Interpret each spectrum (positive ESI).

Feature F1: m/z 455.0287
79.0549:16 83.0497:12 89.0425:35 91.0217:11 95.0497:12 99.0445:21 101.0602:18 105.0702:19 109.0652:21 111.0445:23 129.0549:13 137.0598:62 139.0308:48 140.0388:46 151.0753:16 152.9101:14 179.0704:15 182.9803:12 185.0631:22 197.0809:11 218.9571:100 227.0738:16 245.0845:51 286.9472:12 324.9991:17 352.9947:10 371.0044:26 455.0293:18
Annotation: Fragments with one fitting formula: 129.0549 C6H9O3+, 111.0445 C6H7O2+, 109.0652 C7H9O+, 105.0702 C8H9+, 101.0602 C5H9O2+, 99.0445 C5H7O2+, 95.0497 C6H7O+, 83.0497 C5H7O+, 79.0549 C6H7+. Formula: undetermined. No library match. RT = 5.9 min

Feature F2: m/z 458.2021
89.0426:55 95.0497:37[C6H7O+] 99.0445:42[C5H7O2+] 101.0602:42[C5H9O2+] 109.0650:55[C7H9O+] 111.0443:49[C6H7O2+] 137.0599:82[C8H9O2+] 138.0634:46 139.0310:38 220.9549:100 221.9580:86 245.0843:44[C17H11NO+•] 246.0880:61 271.1335:36 299.1284:44[C18H19O4+] 317.1390:52[C18H21O5+] 331.1545:50[C19H23O5+] 345.1336:58[C19H21O6+] 359.1491:46[C20H23O6+] 363.1441:46[C19H23O7+] 374.0052:39 377.1596:77[C20H25O7+] 391.1383:65 395.1703:41[C20H27O8+] 405.1488:78 409.1482:38 423.1628:97 441.1781:41[C21H29O10+]
Annotation: Ion formula probably C21H32NO10+. RT = 5.9 min

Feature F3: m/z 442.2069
137.0961:28[C9H13O+] 241.1222:28[C16H17O2+] 255.1380:32 283.1326:31 287.1279:30 297.1483:27[C19H21O3+] 301.1433:45[C18H21O4+] 311.1279:29[C19H19O4+] 315.1221:29 315.1595:32[C19H23O4+] 319.1539:27[C18H23O5+] 329.1382:54[C19H21O5+] 333.1335:33[C18H21O6+] 343.1541:55[C20H23O5+] 347.1117:27 347.1490:50[C19H23O6+] 357.1332:27[C20H21O6+] 361.1642:78 365.1618:27 371.1465:28 375.1436:37[C20H23O7+] 379.1329:34 379.1783:46 389.1586:70 393.1581:33 407.1298:39 407.1731:100 425.1860:49
Annotation: Likely formula C21H28O9 ([M+NH4]+, ion C21H32NO9+). RT = 5.9 min

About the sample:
Source given for the study: environmental samples
Mass spectrometer: Q Exactive
Preparation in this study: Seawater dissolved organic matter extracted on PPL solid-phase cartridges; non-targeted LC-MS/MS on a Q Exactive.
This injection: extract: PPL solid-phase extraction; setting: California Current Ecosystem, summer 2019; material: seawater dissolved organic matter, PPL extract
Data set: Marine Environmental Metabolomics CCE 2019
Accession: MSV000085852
